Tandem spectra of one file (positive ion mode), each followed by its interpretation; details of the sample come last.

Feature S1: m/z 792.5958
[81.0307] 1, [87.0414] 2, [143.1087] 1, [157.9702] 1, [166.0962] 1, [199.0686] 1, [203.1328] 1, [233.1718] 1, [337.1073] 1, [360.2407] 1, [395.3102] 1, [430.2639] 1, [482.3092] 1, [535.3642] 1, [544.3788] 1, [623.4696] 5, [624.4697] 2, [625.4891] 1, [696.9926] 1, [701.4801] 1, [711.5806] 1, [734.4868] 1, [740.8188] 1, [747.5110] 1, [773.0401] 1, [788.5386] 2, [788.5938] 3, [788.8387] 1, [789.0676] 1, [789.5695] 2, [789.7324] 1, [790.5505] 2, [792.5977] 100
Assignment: Ion formula probably C44H83NNaO9+. This ion alone may not settle the call. Elutes at 578 s.

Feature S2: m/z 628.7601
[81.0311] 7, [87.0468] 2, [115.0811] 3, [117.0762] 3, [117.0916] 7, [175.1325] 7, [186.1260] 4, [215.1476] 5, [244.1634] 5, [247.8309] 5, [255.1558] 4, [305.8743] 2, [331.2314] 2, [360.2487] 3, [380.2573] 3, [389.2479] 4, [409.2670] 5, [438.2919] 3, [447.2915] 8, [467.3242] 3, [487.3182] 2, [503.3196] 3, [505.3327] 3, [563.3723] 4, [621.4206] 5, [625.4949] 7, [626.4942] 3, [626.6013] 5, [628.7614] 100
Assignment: Likely inorganic or metal-containing ion. This scan alone may not settle the call. Estimated probability 0.72. Elutes at 569 s.

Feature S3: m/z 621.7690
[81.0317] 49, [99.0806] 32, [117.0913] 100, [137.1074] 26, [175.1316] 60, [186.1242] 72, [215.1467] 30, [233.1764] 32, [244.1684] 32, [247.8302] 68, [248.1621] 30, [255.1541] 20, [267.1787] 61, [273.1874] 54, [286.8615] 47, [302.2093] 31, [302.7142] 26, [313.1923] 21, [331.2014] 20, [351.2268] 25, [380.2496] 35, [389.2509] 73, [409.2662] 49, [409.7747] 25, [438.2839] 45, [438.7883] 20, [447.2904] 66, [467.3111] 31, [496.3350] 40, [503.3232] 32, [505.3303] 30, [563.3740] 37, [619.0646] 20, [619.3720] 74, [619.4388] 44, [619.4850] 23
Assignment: Low-mass fragments fit 137.1074 C8H13N2+, 117.0913 C6H13O2+, 99.0806 C6H11O+. Elutes at 572 s.

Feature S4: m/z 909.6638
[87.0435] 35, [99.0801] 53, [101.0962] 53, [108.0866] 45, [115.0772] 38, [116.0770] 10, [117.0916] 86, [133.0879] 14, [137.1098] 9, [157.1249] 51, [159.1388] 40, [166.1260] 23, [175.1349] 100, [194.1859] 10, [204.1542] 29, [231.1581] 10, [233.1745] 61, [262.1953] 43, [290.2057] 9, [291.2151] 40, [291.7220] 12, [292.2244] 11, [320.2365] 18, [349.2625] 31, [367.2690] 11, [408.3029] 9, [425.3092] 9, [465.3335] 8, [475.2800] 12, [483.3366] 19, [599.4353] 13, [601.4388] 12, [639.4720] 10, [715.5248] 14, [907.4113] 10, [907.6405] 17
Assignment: Low-mass fragments fit 159.1388 C9H19O2+, 117.0916 C6H13O2+, 87.0435 C4H7O2+. Elutes at 575 s.

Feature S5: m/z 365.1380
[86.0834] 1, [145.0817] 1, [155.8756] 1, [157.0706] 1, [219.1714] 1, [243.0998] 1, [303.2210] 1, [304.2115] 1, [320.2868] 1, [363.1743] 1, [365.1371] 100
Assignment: Ion formula probably C20H22NaO5+. This scan alone may not settle the call. Elutes at 567 s.

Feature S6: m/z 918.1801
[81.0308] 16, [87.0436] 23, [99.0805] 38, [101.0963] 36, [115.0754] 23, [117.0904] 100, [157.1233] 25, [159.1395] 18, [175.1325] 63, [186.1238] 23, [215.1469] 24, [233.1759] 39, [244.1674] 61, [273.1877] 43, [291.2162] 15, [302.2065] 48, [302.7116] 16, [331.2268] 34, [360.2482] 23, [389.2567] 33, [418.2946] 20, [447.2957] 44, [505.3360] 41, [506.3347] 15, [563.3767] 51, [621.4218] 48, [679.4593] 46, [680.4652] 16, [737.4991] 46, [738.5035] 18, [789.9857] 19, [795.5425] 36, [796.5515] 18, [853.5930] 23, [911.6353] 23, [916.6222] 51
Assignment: Low-mass fragments fit 157.1233 C9H17O2+, 101.0963 C6H13O+, 87.0436 C4H7O2+. Elutes at 574 s.

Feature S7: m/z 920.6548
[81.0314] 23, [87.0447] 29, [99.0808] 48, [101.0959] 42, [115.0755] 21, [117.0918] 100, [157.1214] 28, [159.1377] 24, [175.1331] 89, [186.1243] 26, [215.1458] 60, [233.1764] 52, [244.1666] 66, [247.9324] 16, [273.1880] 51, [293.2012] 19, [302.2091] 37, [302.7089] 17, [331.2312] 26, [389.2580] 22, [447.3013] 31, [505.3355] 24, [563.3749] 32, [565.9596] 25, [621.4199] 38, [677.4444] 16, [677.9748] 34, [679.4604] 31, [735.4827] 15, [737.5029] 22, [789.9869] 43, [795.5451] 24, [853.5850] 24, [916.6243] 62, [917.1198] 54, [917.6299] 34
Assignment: Low-mass fragments fit 117.0918 C6H13O2+, 99.0808 C6H11O+, 87.0447 C4H7O2+. Elutes at 570 s.

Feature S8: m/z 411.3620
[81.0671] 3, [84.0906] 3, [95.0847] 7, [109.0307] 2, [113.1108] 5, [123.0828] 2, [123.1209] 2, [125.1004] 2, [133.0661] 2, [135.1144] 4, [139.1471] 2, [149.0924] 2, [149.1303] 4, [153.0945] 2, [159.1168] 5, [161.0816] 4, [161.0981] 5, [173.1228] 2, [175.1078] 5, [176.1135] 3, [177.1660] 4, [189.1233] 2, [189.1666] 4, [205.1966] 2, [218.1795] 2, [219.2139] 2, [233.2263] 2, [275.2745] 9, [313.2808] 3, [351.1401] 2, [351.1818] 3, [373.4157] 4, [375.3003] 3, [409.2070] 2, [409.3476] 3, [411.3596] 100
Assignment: Ion formula C29H47O+; adduct and structure open. Elutes at 578 s.

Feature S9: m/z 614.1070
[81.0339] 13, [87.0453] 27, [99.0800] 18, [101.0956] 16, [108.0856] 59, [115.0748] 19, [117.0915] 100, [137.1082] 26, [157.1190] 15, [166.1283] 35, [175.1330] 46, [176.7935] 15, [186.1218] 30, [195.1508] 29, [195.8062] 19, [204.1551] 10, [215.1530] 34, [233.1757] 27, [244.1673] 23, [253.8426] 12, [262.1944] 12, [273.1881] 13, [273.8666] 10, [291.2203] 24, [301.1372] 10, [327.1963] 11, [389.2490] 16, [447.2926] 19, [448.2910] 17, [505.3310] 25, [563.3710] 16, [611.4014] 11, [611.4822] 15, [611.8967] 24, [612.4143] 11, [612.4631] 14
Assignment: Low-mass fragments fit 137.1082 C8H13N2+, 117.0915 C6H13O2+, 81.0339 C5H5O+. Elutes at 572 s.

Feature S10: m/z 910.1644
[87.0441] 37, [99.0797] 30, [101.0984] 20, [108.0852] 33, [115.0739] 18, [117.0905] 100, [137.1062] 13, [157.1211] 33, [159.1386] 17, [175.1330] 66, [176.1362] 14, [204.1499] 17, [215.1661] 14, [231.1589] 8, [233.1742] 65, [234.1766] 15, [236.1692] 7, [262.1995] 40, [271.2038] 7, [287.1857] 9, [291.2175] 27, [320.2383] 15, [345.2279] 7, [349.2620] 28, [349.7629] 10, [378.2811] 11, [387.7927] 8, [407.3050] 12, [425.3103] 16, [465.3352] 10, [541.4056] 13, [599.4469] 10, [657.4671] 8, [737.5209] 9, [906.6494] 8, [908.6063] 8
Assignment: Low-mass fragments fit 159.1386 C9H19O2+, 87.0441 C4H7O2+. Elutes at 573 s.

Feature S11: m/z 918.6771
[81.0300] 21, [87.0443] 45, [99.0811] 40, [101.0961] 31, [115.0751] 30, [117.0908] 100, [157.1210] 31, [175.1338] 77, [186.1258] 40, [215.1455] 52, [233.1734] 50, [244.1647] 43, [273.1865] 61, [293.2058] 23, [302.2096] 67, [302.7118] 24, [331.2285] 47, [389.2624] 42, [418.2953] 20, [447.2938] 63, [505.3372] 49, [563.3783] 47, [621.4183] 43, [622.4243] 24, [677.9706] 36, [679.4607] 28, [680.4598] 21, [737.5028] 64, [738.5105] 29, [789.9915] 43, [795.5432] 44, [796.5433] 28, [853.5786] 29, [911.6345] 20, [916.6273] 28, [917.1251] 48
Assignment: Low-mass fragments fit 99.0811 C6H11O+, 87.0443 C4H7O2+. Elutes at 575 s.

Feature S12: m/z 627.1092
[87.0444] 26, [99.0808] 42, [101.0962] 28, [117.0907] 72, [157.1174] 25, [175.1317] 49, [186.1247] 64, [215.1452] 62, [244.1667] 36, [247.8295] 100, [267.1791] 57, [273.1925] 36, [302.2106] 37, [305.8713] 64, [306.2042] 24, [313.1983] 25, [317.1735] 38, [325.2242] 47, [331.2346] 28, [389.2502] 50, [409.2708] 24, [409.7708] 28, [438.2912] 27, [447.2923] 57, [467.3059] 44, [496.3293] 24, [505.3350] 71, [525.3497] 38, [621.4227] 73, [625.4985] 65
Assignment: Low-mass fragments fit 101.0962 C6H13O+, 99.0808 C6H11O+, 87.0444 C4H7O2+. Elutes at 573 s.

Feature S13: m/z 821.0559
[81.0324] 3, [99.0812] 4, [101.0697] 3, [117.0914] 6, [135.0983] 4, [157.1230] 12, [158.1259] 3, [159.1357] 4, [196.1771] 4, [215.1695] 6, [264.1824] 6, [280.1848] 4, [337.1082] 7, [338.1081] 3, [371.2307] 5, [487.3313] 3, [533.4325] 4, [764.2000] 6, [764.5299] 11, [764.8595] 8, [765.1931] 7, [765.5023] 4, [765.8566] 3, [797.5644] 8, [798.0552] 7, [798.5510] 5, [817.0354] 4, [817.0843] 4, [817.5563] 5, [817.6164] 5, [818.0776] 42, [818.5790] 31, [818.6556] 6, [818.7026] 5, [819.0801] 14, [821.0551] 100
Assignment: Low-mass fragments fit 157.1230 C9H17O2+, 117.0914 C6H13O2+, 99.0812 C6H11O+. Elutes at 576 s.

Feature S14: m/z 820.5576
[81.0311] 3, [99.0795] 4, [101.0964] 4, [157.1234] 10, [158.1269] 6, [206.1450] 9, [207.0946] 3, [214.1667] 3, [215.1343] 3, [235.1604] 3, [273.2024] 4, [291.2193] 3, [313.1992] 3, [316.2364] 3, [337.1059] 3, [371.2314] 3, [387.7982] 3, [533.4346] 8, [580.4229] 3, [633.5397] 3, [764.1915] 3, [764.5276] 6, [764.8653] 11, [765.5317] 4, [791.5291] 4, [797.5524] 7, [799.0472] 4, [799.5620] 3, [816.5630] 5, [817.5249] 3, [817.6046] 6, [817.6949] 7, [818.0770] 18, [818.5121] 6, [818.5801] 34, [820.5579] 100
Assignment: Low-mass fragments fit 157.1234 C9H17O2+, 101.0964 C6H13O+. Elutes at 575 s.

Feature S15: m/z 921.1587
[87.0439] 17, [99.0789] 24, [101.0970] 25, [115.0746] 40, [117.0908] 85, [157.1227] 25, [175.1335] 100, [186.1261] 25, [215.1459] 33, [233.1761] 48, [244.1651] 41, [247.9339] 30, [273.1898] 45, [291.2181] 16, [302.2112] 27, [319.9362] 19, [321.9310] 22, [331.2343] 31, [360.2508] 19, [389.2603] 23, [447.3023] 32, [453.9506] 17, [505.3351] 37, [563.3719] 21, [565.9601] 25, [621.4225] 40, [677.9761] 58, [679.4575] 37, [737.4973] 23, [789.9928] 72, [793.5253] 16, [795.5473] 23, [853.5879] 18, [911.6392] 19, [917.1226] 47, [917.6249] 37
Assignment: Low-mass fragments fit 157.1227 C9H17O2+, 101.0970 C6H13O+, 87.0439 C4H7O2+. Elutes at 569 s.

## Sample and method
Species: Homo sapiens
Instrument: maXis
Study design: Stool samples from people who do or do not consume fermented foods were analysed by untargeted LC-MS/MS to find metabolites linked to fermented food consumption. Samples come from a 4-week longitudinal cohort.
This injection: material: feces
Title: Danone fermentation study
